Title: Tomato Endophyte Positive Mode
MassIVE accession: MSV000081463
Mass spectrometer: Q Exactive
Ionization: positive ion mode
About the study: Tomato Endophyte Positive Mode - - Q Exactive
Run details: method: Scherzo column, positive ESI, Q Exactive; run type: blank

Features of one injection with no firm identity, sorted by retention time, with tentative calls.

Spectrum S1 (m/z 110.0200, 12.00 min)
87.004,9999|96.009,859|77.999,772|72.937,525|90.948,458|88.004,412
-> Probably not a sample metabolite as such: magnesium adduct ion, MgC2H4N3O+. A better scan would help confirm this.

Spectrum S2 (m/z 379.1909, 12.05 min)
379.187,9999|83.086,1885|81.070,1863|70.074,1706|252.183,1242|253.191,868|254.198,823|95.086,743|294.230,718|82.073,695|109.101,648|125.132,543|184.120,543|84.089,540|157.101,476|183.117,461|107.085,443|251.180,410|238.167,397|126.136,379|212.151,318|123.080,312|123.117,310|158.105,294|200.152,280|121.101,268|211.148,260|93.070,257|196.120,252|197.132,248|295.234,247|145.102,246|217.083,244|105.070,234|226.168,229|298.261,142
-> Fragments with one fitting formula: 157.101 C12H13+, 145.102 C11H13+, 125.132 C9H17+, 123.117 C9H15+, 123.080 C8H11O+, 121.101 C9H13+, 109.101 C8H13+, 107.085 C8H11+, 105.070 C8H9+, 95.086 C7H11+, 93.070 C7H9+, 83.086 C6H11+, 81.070 C6H9+.

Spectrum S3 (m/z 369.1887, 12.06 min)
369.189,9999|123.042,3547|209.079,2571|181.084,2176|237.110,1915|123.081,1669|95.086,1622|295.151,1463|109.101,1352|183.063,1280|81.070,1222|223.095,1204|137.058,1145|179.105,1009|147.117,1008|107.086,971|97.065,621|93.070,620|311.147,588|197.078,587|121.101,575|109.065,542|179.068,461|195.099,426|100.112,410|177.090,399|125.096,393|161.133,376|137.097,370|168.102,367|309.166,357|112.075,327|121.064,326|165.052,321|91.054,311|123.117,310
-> C17H30NaO7+; most likely C17H30O7 as [M+Na]+. No structure assigned.
Peak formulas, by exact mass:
- m/z 369.189 precursor
- m/z 311.147 C14H24NaO6+ (loss of C3H6O)
- m/z 309.166 C15H26NaO5+ (loss of C2H4O2)
- m/z 295.151 C14H24NaO5+ (loss of C3H6O2)
- m/z 237.110 C11H18NaO4+
- m/z 223.095 C10H16NaO4+
- m/z 209.079 C9H14NaO4+
- m/z 197.078 C8H14NaO4+
- m/z 195.099 C9H16NaO3+
- m/z 183.063 C7H12NaO4+
- m/z 181.084 C8H14NaO3+
- m/z 179.105 C9H16NaO2+
- m/z 179.068 C8H12NaO3+
- m/z 177.090 C9H14NaO2+
- m/z 165.052 C7H10NaO3+
- m/z 161.133 C12H17+
- m/z 147.117 C11H15+
- m/z 137.097 C9H13O+
- m/z 137.058 C6H10NaO2+
- m/z 125.096 C8H13O+
- m/z 123.117 C9H15+
- m/z 123.081 C8H11O+
- m/z 123.042 C5H8NaO2+
- m/z 121.101 C9H13+
- m/z 121.064 C8H9O+
- m/z 109.101 C8H13+
- m/z 109.065 C7H9O+
- m/z 107.086 C8H11+
- m/z 97.065 C6H9O+
- m/z 95.086 C7H11+
- m/z 93.070 C7H9+
- m/z 91.054 C7H7+
- m/z 81.070 C6H9+

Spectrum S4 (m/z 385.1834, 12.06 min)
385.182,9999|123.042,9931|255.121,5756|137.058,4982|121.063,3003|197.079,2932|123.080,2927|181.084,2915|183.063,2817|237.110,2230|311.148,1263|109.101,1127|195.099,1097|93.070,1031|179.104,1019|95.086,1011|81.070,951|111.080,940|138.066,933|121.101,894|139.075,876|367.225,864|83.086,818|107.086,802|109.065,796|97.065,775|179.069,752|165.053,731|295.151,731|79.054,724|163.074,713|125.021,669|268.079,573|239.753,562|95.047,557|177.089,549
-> Best ion formula, uncertain: C17H30NaO8+. This ion alone may not settle the call.
Peak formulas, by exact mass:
- m/z 385.182 precursor
- m/z 311.148 C14H24NaO6+ (loss of C3H6O2)
- m/z 295.151 C14H24NaO5+ (loss of C3H6O3)
- m/z 255.121 C11H20NaO5+
- m/z 237.110 C11H18NaO4+
- m/z 197.079 C8H14NaO4+
- m/z 195.099 C9H16NaO3+
- m/z 183.063 C7H12NaO4+
- m/z 181.084 C8H14NaO3+
- m/z 179.104 C9H16NaO2+
- m/z 179.069 C8H12NaO3+
- m/z 177.089 C9H14NaO2+
- m/z 165.053 C7H10NaO3+
- m/z 139.075 C8H11O2+
- m/z 137.058 C6H10NaO2+
- m/z 125.021 C4H6NaO3+
- m/z 123.080 C8H11O+
- m/z 123.042 C5H8NaO2+
- m/z 121.101 C9H13+
- m/z 121.063 C6H10NaO+
- m/z 111.080 C7H11O+
- m/z 109.101 C8H13+
- m/z 109.065 C7H9O+
- m/z 107.086 C8H11+
- m/z 97.065 C6H9O+
- m/z 95.086 C7H11+
- m/z 95.047 C4H8NaO+
- m/z 93.070 C7H9+
- m/z 83.086 C6H11+
- m/z 81.070 C6H9+
- m/z 79.054 C6H7+

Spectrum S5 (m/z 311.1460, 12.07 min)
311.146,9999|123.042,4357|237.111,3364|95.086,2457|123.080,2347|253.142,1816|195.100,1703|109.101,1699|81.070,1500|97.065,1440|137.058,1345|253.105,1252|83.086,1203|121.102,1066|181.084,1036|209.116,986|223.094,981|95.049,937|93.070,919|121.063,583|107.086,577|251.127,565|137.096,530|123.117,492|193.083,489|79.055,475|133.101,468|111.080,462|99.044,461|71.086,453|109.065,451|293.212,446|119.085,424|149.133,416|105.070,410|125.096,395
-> Best ion formula, uncertain: C14H24NaO6+. A better scan would help confirm this.
Peak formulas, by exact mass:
- m/z 311.146 precursor
- m/z 253.142 C12H22NaO4+ (loss of C2H2O2)
- m/z 253.105 C11H18NaO5+ (loss of C3H6O)
- m/z 237.111 C11H18NaO4+ (loss of C3H6O2)
- m/z 223.094 C10H16NaO4+ (loss of C4H8O2)
- m/z 209.116 C12H17O3+
- m/z 195.100 C9H16NaO3+
- m/z 193.083 C9H14NaO3+
- m/z 181.084 C8H14NaO3+
- m/z 149.133 C11H17+
- m/z 137.096 C9H13O+
- m/z 137.058 C6H10NaO2+
- m/z 133.101 C10H13+
- m/z 125.096 C8H13O+
- m/z 123.117 C9H15+
- m/z 123.080 C8H11O+
- m/z 123.042 C5H8NaO2+
- m/z 121.102 C9H13+
- m/z 121.063 C6H10NaO+
- m/z 119.085 C9H11+
- m/z 111.080 C7H11O+
- m/z 109.101 C8H13+
- m/z 109.065 C7H9O+
- m/z 107.086 C8H11+
- m/z 105.070 C8H9+
- m/z 99.044 C5H7O2+
- m/z 97.065 C6H9O+
- m/z 95.086 C7H11+
- m/z 95.049 C6H7O+
- m/z 93.070 C7H9+
- m/z 83.086 C6H11+
- m/z 81.070 C6H9+
- m/z 79.055 C6H7+
- m/z 71.086 C5H11+

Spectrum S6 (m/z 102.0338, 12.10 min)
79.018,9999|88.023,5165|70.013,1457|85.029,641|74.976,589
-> Not annotated.

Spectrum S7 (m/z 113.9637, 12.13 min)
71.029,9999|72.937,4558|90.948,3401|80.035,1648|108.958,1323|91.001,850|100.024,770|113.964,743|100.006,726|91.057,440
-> Probably not a sample metabolite as such: iron adduct ion, FeC2H4NO+.

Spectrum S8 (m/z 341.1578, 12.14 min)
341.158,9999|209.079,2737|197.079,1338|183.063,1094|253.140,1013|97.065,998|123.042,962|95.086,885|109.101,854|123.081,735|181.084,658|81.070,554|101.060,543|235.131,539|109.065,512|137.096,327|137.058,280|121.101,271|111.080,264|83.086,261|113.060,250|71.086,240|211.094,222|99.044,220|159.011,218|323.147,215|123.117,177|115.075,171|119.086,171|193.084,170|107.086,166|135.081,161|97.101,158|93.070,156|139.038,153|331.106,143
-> Best ion formula, uncertain: C15H26NaO7+.
Peak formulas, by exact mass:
- m/z 341.158 precursor
- m/z 323.147 C15H24NaO6+ (loss of H2O)
- m/z 253.140 C12H22NaO4+ (loss of C3H4O3)
- m/z 235.131 C12H20NaO3+
- m/z 211.094 C9H16NaO4+
- m/z 209.079 C9H14NaO4+
- m/z 197.079 C8H14NaO4+
- m/z 193.084 C9H14NaO3+
- m/z 183.063 C7H12NaO4+
- m/z 181.084 C8H14NaO3+
- m/z 137.096 C9H13O+
- m/z 137.058 C6H10NaO2+
- m/z 135.081 C9H11O+
- m/z 123.117 C9H15+
- m/z 123.081 C8H11O+
- m/z 123.042 C5H8NaO2+
- m/z 121.101 C9H13+
- m/z 119.086 C9H11+
- m/z 115.075 C6H11O2+
- m/z 113.060 C6H9O2+
- m/z 111.080 C7H11O+
- m/z 109.101 C8H13+
- m/z 109.065 C7H9O+
- m/z 107.086 C8H11+
- m/z 101.060 C5H9O2+
- m/z 99.044 C5H7O2+
- m/z 97.101 C7H13+
- m/z 97.065 C6H9O+
- m/z 95.086 C7H11+
- m/z 93.070 C7H9+
- m/z 83.086 C6H11+
- m/z 81.070 C6H9+
- m/z 71.086 C5H11+

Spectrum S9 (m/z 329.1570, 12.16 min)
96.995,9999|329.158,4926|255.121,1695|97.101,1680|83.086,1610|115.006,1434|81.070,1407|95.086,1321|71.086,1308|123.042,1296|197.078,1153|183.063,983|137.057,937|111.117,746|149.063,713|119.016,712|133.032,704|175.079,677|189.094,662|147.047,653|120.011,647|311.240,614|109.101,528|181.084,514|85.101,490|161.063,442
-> Best ion formula, uncertain: C14H26NaO7+. This ion alone may not settle the call.
Peak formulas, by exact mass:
- m/z 329.158 precursor
- m/z 255.121 C11H20NaO5+ (loss of C3H6O2)
- m/z 197.078 C8H14NaO4+
- m/z 183.063 C7H12NaO4+
- m/z 181.084 C8H14NaO3+
- m/z 137.057 C6H10NaO2+
- m/z 123.042 C5H8NaO2+
- m/z 111.117 C8H15+
- m/z 109.101 C8H13+
- m/z 97.101 C7H13+
- m/z 95.086 C7H11+
- m/z 85.101 C6H13+
- m/z 83.086 C6H11+
- m/z 81.070 C6H9+
- m/z 71.086 C5H11+

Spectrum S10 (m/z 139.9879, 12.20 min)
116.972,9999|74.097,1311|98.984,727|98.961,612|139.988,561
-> Likely inorganic or metal-containing ion.

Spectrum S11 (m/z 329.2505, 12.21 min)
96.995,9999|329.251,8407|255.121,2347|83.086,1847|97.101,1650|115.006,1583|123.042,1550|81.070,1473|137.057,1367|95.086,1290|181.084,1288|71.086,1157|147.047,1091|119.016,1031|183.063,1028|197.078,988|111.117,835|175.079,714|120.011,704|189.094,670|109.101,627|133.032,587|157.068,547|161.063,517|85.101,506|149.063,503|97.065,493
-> Fragments with one fitting formula: 111.117 C8H15+, 109.101 C8H13+, 97.101 C7H13+, 95.086 C7H11+, 85.101 C6H13+, 83.086 C6H11+, 81.070 C6H9+, 71.086 C5H11+.

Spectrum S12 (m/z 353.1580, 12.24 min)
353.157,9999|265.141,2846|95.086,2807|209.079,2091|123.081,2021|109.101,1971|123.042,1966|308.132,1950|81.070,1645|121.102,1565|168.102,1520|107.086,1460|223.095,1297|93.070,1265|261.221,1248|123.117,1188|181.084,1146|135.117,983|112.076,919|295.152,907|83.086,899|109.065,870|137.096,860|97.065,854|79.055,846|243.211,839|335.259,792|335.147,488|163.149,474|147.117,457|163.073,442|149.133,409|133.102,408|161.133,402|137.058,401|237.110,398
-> Precursor loses H2O to 335.147. Fragments with one fitting formula: 168.102 C9H14NO2+, 161.133 C12H17+, 149.133 C11H17+, 147.117 C11H15+, 137.096 C9H13O+, 135.117 C10H15+, 133.102 C10H13+, 123.117 C9H15+, 123.081 C8H11O+, 121.102 C9H13+, 112.076 C6H10NO+, 109.101 C8H13+, 109.065 C7H9O+, 107.086 C8H11+, 97.065 C6H9O+, 95.086 C7H11+, 93.070 C7H9+, 83.086 C6H11+, 81.070 C6H9+, 79.055 C6H7+.

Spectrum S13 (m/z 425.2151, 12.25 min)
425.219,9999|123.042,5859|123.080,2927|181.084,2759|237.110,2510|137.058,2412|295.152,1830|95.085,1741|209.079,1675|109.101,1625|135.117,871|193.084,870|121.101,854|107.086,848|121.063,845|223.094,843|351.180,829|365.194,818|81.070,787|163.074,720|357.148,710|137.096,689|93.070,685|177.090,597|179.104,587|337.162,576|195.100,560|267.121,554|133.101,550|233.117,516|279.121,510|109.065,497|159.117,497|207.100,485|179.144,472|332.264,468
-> Precursor loses C2H4O2 to 365.194. Fragments with one fitting formula: 159.117 C12H15+, 137.096 C9H13O+, 135.117 C10H15+, 123.080 C8H11O+, 121.101 C9H13+, 109.101 C8H13+, 109.065 C7H9O+, 107.086 C8H11+, 95.085 C7H11+, 93.070 C7H9+, 81.070 C6H9+. Ranked ion formulas (unconfirmed): C20H34NaO8+ (89% of fragment height).

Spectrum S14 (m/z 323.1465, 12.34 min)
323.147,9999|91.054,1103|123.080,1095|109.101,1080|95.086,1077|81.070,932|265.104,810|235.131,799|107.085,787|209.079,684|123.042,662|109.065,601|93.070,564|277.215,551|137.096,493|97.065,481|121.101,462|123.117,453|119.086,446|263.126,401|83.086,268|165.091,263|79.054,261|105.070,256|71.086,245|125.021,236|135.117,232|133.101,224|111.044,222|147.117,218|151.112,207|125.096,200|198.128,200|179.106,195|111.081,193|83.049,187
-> Best ion formula, uncertain: C15H24NaO6+.
Peak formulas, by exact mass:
- m/z 323.147 precursor
- m/z 263.126 C13H20NaO4+ (loss of C2H4O2)
- m/z 235.131 C12H20NaO3+ (loss of C3H4O3)
- m/z 209.079 C9H14NaO4+
- m/z 179.106 C11H15O2+
- m/z 165.091 C10H13O2+
- m/z 151.112 C10H15O+
- m/z 147.117 C11H15+
- m/z 137.096 C9H13O+
- m/z 135.117 C10H15+
- m/z 133.101 C10H13+
- m/z 125.096 C8H13O+
- m/z 125.021 C4H6NaO3+
- m/z 123.117 C9H15+
- m/z 123.080 C8H11O+
- m/z 123.042 C5H8NaO2+
- m/z 121.101 C9H13+
- m/z 119.086 C9H11+
- m/z 111.081 C7H11O+
- m/z 111.044 C6H7O2+
- m/z 109.101 C8H13+
- m/z 109.065 C7H9O+
- m/z 107.085 C8H11+
- m/z 105.070 C8H9+
- m/z 97.065 C6H9O+
- m/z 95.086 C7H11+
- m/z 93.070 C7H9+
- m/z 91.054 C7H7+
- m/z 83.086 C6H11+
- m/z 83.049 C5H7O+
- m/z 81.070 C6H9+
- m/z 79.054 C6H7+
- m/z 71.086 C5H11+

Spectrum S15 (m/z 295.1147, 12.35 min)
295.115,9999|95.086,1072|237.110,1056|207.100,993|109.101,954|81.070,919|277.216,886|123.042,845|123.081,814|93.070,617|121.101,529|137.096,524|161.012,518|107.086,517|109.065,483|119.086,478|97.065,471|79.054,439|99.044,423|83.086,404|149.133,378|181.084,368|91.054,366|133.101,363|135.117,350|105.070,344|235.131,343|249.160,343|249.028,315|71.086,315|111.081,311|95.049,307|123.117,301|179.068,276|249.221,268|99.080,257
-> Fragments with one fitting formula: 137.096 C9H13O+, 135.117 C10H15+, 133.101 C10H13+, 123.117 C9H15+, 123.081 C8H11O+, 121.101 C9H13+, 111.081 C7H11O+, 109.101 C8H13+, 109.065 C7H9O+, 107.086 C8H11+, 105.070 C8H9+, 99.080 C6H11O+, 99.044 C5H7O2+, 97.065 C6H9O+, 95.086 C7H11+, 95.049 C6H7O+, 93.070 C7H9+, 91.054 C7H7+, 83.086 C6H11+, 81.070 C6H9+, 79.054 C6H7+, 71.086 C5H11+. Often a marker: 91.054 (benzyl or tropylium); isomers are possible.

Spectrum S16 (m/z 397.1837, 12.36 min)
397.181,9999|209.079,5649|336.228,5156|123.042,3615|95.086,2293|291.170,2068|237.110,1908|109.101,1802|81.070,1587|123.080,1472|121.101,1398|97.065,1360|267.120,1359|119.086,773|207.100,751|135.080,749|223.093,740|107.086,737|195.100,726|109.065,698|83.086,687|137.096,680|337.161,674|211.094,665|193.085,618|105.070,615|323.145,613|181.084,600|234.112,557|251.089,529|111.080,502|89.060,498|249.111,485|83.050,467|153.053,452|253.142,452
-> Fragments with one fitting formula: 137.096 C9H13O+, 123.080 C8H11O+, 121.101 C9H13+, 119.086 C9H11+, 111.080 C7H11O+, 109.101 C8H13+, 109.065 C7H9O+, 107.086 C8H11+, 105.070 C8H9+, 97.065 C6H9O+, 95.086 C7H11+, 89.060 C4H9O2+, 83.086 C6H11+, 83.050 C5H7O+, 81.070 C6H9+.
